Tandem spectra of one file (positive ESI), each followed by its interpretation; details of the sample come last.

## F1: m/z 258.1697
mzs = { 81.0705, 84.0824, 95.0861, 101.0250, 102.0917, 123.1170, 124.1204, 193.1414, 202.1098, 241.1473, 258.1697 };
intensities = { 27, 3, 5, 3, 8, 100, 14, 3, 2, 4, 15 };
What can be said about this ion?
Ion C13H24NO4+, likely [M+NH4]+ of C13H20O4; structure open. Confidence 0.81. RT = 138 s.
Fragment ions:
81.0705 = C6H9+
95.0861 = C7H11+
258.1697 = C13H24NO4+ (precursor)

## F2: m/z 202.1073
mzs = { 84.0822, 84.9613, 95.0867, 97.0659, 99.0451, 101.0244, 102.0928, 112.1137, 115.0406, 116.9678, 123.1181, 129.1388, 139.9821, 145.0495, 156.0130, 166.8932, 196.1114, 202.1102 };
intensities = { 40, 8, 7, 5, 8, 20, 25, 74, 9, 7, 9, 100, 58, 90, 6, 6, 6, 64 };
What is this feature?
Small ions: 101.0244 C4H5O3+, 99.0451 C5H7O2+, 97.0659 C6H9O+. RT = 132 s

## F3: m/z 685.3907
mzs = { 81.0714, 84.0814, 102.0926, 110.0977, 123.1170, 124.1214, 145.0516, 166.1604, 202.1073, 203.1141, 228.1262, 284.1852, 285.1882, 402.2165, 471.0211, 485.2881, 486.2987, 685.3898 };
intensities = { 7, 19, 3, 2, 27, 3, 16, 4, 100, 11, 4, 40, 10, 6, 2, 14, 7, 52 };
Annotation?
Ion formula probably C34H57N2O12+. Confidence 0.67. RT = 129 s.
Candidates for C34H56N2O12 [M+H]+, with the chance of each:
CC1(C)CC(OC(=O)CCC(=O)OC2CC(C)(C)N(CCOC(=O)CCC(=O)O)C(C)(C)C2)CC(C)(C)N1CCOC(=O)CCC(=O)O (in silico), p=19%
something else, p=81%
Fragment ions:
84.0814 = C5H10N+
202.1073 = C9H16NO4+
284.1852 = C15H26NO4+
485.2881 = C24H41N2O8+
685.3898 = C34H57N2O12+ (precursor)

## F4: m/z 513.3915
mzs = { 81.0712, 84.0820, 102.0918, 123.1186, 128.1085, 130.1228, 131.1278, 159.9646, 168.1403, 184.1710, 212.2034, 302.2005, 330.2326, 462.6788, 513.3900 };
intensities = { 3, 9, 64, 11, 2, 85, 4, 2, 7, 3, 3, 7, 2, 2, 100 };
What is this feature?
Ion formula probably C28H53N2O6+. A better scan would help confirm this. Confidence 0.64. RT = 127 s.
Fragment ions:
84.0820 = C5H10N+
102.0918 = C5H12NO+
130.1228 = C7H16NO+
513.3900 = C28H53N2O6+ (precursor)

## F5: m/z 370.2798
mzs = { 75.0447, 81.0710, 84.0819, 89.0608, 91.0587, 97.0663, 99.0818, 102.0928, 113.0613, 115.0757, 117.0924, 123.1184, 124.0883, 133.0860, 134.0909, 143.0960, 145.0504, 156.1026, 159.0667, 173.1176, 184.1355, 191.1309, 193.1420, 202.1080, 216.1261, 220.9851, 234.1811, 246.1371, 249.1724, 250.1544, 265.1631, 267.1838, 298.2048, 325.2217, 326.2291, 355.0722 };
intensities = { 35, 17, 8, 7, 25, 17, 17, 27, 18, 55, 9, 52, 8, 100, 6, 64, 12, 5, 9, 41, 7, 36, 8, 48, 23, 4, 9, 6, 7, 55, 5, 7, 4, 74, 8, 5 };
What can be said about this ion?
Ion formula probably C17H40NO7+. A better scan would help confirm this. Confidence 0.82. RT = 145 s.
Fragment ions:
75.0447 = C3H7O2+
81.0710 = C6H9+
89.0608 = C4H9O2+
115.0757 = C6H11O2+
133.0860 = C6H13O3+
145.0504 = C6H9O4+
156.1026 = C8H14NO2+
159.0667 = C7H11O4+
173.1176 = C9H17O3+
191.1309 = C12H17NO+•
202.1080 = C9H16NO4+
325.2217 = C15H33O7+ (C2H7N lost)

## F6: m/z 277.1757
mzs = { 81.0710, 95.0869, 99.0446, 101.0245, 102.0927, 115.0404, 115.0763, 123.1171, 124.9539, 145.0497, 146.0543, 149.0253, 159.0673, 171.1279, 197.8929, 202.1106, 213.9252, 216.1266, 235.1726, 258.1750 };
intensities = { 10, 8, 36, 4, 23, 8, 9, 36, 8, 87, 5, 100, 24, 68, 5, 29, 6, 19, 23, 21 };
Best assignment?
Small ions: 115.0763 C6H11O2+, 99.0446 C5H7O2+, 81.0710 C6H9+. RT = 146 s

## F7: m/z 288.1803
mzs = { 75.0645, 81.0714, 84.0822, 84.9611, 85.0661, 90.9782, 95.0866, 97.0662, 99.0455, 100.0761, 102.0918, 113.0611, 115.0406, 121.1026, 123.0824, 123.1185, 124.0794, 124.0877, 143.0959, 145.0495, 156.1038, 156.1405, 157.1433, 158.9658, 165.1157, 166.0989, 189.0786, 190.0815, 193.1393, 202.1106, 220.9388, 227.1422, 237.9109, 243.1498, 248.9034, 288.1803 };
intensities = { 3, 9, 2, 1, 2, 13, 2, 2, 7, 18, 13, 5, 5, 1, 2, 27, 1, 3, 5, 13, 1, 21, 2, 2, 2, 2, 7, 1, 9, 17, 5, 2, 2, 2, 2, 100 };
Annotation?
Composition C14H26NO5+; not identified further. A better scan would help confirm this. RT = 145 s

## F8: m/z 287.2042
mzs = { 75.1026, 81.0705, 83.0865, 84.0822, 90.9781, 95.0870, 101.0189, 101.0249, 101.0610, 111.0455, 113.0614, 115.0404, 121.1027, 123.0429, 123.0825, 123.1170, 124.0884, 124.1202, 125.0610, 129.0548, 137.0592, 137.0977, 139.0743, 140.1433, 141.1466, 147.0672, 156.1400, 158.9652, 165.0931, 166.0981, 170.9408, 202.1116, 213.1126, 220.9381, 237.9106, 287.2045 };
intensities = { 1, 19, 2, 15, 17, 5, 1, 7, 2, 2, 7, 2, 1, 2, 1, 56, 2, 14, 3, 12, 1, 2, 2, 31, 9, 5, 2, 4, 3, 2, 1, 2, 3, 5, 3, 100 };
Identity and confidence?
Ion formula probably C15H28NO4+. What was isolated is the M+1 isotope of that ion. Confidence 0.63. RT = 140 s

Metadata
Listed for the study as a whole: Homo sapiens, environmental samples
Acquired on: Orbitrap (Q-Exactive)
Preparation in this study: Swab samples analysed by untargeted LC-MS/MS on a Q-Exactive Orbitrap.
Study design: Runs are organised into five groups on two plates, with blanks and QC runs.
Run details: material: swab
